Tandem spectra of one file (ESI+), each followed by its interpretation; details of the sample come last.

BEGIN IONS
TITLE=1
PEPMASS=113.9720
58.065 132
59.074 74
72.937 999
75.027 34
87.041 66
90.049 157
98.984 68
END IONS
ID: Reads as inorganic or metal-containing ion. Confidence 0.80. Retention time: 0.3 min.

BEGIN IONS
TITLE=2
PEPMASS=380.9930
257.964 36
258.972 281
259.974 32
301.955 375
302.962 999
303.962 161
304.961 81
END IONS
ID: Reads as inorganic or metal-containing ion. Confidence 0.80. Retention time: 1.1 min.

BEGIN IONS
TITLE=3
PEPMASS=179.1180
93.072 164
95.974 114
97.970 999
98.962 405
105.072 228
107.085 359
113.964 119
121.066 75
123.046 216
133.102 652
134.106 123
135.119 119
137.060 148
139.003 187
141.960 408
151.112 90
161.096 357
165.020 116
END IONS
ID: Ion formula probably C10H15N2O+. Retention time: 3.3 min.

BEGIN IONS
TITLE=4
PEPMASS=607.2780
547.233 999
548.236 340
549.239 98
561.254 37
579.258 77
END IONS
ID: Reads as siloxane background ion. This scan alone may not settle the call. Confidence 0.93. Retention time: 9.3 min.

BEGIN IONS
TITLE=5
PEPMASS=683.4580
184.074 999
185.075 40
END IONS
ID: Reads as siloxane background ion. This scan alone may not settle the call. Confidence 0.93. Retention time: 8.4 min.

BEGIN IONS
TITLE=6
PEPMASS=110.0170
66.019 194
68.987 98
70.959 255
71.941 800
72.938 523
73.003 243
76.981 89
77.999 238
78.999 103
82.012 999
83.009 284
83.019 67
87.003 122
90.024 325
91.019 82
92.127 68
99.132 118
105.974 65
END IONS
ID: Reads as inorganic or metal-containing ion. This scan alone may not settle the call. Confidence 0.78. Retention time: 0.4 min.

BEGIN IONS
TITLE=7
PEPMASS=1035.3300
85.029 53 C4H5O2+
129.055 47 C6H9O3+
145.050 107 C6H9O4+
147.045 757 C9H7O2+
148.048 78
163.061 39
165.054 45 C9H9O3+
243.088 45 C11H15O6+
261.077 37
279.089 148
287.055 882 C15H11O6+
288.058 157
291.086 87 C15H15O6+
293.104 39
309.097 999 C15H17O7+
310.101 187
441.139 89 C20H25O11+
455.154 76 C21H27O11+
END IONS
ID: Ion formula probably C48H59O25+. Confidence 0.65. Retention time: 3.7 min.

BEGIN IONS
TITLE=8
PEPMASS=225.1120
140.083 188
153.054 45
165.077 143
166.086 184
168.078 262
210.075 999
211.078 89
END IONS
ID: Ion formula probably C12H17O4+. This scan alone may not settle the call. Retention time: 3.1 min.

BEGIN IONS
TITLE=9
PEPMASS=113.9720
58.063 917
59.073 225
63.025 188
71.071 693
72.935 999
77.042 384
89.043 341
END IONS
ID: Reads as inorganic or metal-containing ion. This scan alone may not settle the call. Confidence 0.78. Retention time: 4.2 min.

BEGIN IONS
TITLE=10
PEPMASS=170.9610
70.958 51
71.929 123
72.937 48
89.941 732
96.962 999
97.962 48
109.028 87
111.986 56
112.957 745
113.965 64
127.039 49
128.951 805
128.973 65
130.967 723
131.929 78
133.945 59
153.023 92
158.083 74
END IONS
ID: Reads as inorganic or metal-containing ion. Confidence 0.80. Retention time: 1.3 min.

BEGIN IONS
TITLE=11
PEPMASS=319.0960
123.046 132
131.048 192 C9H7O+
147.045 425 C9H7O2+
153.020 76
153.031 115
163.038 82 C9H7O3+
165.057 222
167.035 999 C8H7O4+
168.037 100
169.045 71
223.026 72
225.026 110
238.033 62
243.033 119
279.053 150
281.045 114
301.075 79
303.036 62
END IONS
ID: Ion formula probably C20H15O4+. Confidence 0.66. Retention time: 3.4 min.

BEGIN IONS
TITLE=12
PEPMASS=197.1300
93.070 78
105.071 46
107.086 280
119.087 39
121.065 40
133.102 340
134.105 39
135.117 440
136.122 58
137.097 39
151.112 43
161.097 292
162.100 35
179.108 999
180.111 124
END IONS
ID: Ion formula probably C10H17N2O2+. Retention time: 3.3 min.

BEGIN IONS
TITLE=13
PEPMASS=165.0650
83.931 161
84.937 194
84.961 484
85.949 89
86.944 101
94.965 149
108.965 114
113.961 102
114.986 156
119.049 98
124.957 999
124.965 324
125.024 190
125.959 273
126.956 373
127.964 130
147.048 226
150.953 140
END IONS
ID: Reads as inorganic or metal-containing ion. This scan alone may not settle the call. Confidence 0.75. Retention time: 2.9 min.

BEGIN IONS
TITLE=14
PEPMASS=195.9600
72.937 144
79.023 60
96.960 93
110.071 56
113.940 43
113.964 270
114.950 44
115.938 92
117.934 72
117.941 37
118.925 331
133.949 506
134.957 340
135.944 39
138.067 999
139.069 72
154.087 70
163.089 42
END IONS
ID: Reads as inorganic or metal-containing ion. Confidence 0.80. Retention time: 1.3 min.

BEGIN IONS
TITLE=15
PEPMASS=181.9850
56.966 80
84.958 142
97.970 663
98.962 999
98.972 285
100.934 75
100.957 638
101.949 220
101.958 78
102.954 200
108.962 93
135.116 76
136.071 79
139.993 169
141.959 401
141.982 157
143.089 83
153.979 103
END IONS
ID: Reads as inorganic or metal-containing ion. Confidence 0.80. Retention time: 5.0 min.

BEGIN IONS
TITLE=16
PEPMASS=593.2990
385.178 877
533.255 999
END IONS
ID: Reads as siloxane background ion. This scan alone may not settle the call. Confidence 0.93. Retention time: 10.0 min.

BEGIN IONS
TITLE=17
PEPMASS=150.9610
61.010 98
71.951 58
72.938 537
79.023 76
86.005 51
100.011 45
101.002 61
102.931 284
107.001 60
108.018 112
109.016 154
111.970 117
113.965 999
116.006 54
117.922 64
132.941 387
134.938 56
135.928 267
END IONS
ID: Reads as inorganic or metal-containing ion. This scan alone may not settle the call. Confidence 0.78. Retention time: 0.7 min.

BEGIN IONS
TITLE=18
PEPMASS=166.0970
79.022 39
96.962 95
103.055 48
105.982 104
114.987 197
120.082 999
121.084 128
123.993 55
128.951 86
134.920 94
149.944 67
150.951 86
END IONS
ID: Ion formula probably C8H12N3O+. This scan alone may not settle the call. Retention time: 1.3 min.

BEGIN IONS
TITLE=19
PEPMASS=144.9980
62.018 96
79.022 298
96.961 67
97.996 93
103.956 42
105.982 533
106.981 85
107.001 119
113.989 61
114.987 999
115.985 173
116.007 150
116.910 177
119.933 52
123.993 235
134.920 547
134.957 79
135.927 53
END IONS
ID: Reads as inorganic or metal-containing ion. Confidence 0.80. Retention time: 0.7 min.

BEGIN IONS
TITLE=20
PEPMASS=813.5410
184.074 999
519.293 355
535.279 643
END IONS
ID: Reads as siloxane background ion. This scan alone may not settle the call. Confidence 0.93. Retention time: 10.1 min.

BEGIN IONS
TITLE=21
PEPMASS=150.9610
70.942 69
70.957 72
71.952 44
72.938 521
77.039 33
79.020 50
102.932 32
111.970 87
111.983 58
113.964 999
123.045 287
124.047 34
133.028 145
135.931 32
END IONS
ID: Reads as inorganic or metal-containing ion. Confidence 0.80. Retention time: 1.5 min.

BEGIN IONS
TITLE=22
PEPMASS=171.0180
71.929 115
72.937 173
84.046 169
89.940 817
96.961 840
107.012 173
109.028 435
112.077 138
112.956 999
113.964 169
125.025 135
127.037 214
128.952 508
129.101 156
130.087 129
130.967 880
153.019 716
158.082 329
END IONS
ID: Reads as inorganic or metal-containing ion. Confidence 0.80. Retention time: 1.2 min.

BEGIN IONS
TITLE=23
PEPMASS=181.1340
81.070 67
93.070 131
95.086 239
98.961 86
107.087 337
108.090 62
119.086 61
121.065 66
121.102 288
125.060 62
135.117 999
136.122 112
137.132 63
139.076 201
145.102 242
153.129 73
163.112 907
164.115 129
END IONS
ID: Ion formula probably C10H17N2O+. This ion alone may not settle the call. Retention time: 5.2 min.

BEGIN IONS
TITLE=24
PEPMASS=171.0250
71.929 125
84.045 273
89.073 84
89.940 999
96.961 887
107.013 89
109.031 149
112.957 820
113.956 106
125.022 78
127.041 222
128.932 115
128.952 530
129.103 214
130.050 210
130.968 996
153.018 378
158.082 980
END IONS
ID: Reads as inorganic or metal-containing ion. Confidence 0.80. Retention time: 1.2 min.

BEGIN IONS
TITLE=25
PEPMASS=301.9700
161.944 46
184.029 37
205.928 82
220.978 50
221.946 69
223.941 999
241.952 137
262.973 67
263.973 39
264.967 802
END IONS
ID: Reads as inorganic or metal-containing ion. Confidence 0.80. Retention time: 1.1 min.

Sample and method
Source: Camellia sinensis
Study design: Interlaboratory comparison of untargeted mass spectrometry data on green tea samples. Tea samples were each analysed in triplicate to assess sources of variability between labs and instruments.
Material: green tea
Title: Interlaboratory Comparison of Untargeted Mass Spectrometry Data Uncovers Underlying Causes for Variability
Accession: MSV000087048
